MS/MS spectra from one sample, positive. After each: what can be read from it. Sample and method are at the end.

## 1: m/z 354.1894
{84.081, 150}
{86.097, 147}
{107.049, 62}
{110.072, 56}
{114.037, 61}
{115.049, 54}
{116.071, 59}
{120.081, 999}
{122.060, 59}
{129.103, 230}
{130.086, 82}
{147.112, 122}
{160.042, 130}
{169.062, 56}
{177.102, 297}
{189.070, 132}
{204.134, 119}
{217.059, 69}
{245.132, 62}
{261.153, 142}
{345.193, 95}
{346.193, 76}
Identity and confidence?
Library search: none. Ranked ion formulas (unconfirmed): C22H28NOS+, score 0.09. Fragments with one fitting formula: 122.060 C7H8NO+, 120.081 C8H10N+, 110.072 C5H8N3+, 107.049 C7H7O+, 86.097 C5H12N+, 84.081 C5H10N+. Elutes at 184 s.

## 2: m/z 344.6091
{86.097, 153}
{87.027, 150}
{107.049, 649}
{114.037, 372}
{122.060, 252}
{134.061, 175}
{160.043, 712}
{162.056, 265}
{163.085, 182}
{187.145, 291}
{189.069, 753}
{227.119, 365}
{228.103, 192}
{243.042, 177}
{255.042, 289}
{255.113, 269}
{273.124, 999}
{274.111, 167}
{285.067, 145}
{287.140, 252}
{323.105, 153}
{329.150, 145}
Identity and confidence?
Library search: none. No formula scored well. Fragments with one fitting formula: 122.060 C7H8NO+, 107.049 C7H7O+, 86.097 C5H12N+. Elutes at 197 s.

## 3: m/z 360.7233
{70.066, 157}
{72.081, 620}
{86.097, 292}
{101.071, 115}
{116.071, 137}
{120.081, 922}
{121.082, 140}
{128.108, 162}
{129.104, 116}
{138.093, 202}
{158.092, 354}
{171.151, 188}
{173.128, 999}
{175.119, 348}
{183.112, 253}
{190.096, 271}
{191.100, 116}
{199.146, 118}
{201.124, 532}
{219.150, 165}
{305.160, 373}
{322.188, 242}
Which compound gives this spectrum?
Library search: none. No formula scored well. Fragments with one fitting formula: 128.108 C7H14NO+, 120.081 C8H10N+, 116.071 C5H10NO2+, 101.071 C4H9N2O+, 86.097 C5H12N+, 70.066 C4H8N+. Elutes at 197 s.

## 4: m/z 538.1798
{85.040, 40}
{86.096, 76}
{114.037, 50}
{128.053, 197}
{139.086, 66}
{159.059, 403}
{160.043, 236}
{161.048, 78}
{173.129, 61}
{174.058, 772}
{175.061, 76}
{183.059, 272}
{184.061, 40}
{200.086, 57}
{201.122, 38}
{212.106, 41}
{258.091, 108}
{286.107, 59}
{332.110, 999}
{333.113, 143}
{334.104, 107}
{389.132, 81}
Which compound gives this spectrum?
C23H32N5O6S2+; most likely C23H31N5O6S2 as [M+H]+. No structure assigned. Estimated probability 0.89. Elutes at 213 s.
Peak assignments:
85.040 C3H5N2O+
86.096 C5H12N+
114.037 C5H8NS+
128.053 C6H10NS+
159.059 C6H11N2OS+
160.043 C6H10NO2S+
173.129 C8H17N2O2+
174.058 C7H12NO2S+
183.059 C8H11N2OS+
200.086 C8H14N3OS+
212.106 C6H18N3O3S+
389.132 C15H25N4O4S2+
Ranked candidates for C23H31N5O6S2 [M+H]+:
CC1(C)SC(CNC(=O)C2N3C(=O)C(NC(=O)C(N)c4ccc(O)cc4)C3SC2(C)C)NC1C(=O)O (in silico) (0.23)
not listed (0.77)

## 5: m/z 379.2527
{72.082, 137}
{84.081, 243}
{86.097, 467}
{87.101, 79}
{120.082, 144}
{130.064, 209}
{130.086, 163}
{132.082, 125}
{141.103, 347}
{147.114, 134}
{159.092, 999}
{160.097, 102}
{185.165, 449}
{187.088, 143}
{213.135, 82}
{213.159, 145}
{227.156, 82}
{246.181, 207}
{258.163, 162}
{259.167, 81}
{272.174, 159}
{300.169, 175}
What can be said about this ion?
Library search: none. No formula scored well. Fragments with one fitting formula: 159.092 C10H11N2+, 141.103 C7H13N2O+, 130.086 C6H12NO2+, 86.097 C5H12N+, 84.081 C5H10N+. Elutes at 225 s.

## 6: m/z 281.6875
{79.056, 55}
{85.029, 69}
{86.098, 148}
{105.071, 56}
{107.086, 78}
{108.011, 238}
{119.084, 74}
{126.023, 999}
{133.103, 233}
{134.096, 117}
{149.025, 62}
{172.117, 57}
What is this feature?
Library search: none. No formula scored well. Elutes at 234 s.

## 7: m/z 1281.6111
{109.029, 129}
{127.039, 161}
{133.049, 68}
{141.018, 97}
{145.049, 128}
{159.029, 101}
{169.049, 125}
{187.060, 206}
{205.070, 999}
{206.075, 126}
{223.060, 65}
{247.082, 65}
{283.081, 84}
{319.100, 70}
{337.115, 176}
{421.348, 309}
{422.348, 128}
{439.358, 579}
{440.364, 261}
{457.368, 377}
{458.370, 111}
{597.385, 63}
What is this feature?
Composition C60H97O29+; not identified further. Estimated probability 1.00. Elutes at 258 s.
Peak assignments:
109.029 C6H5O2+
127.039 C6H7O3+
141.018 C6H5O4+
145.049 C6H9O4+
159.029 C6H7O5+
169.049 C8H9O4+
187.060 C8H11O5+
223.060 C11H11O5+
247.082 C10H15O7+
283.081 C13H15O7+
421.348 C30H45O+
439.358 C30H47O2+
457.368 C30H49O3+

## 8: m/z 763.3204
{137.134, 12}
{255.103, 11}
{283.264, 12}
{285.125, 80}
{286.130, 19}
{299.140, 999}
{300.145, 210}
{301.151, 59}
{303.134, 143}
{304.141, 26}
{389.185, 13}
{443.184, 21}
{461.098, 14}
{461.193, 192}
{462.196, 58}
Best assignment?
[M+H]+ of C39H46N4O12; a weak lead is C=CC1=C(C)C(=O)NC1=Cc1[nH]c(Cc2[nH]c(C=C3NC(=O)C(C)=C3C=C)c(C)c2CCC(=O)OOC2OC(CO)C(O)C(O)C2O)c(CCC(=O)O)c1C or something close to it. Class: Tetrapyrroles and derivatives. Estimated probability 0.52. Elutes at 289 s.
Peak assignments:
299.140 C17H19N2O3+
303.134 C16H19N2O4+
461.193 C23H29N2O8+
Ranked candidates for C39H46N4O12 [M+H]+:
C=CC1=C(C)C(=Cc2[nH]c(Cc3[nH]c(C=C4NC(=O)C(C)=C4C=C)c(C)c3CCC(=O)OOC3OC(CO)C(O)C(O)C3O)c(CCC(=O)O)c2C)NC1=O (0.07)
C=CC1=C(C)C(=Cc2[nH]c(Cc3[nH]c(C=C4NC(=O)C(C)=C4C=C)c(C)c3CCC(=O)O)c(CCC(=O)OOC3OC(CO)C(O)C(O)C3O)c2C)NC1=O (0.06)
C=CC1=C(C)C(=Cc2[nH]c(Cc3[nH]c(C=C4NC(=O)C(C)=C4C4CO4)c(C)c3CCC(=O)O)c(CCC(=O)OC3OC(CO)C(O)C(O)C3O)c2C)NC1=O (in silico) (0.05)
C=CC1=C(C)C(=O)NC1=Cc1[nH]c(Cc2[nH]c(C=C3NC(=O)C(C)=C3C=C)c(C)c2CCC(=O)OOC2OC(CO)C(O)C(O)C2O)c(CCC(=O)O)c1C (0.04)
not listed (0.78)

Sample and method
Species: Acinonyx jubatus
Instrument: maXis
Sample: treatment: original diet (Special Beef); health: healthy; method: C18 positive ESI maXis; material: feces
Dataset: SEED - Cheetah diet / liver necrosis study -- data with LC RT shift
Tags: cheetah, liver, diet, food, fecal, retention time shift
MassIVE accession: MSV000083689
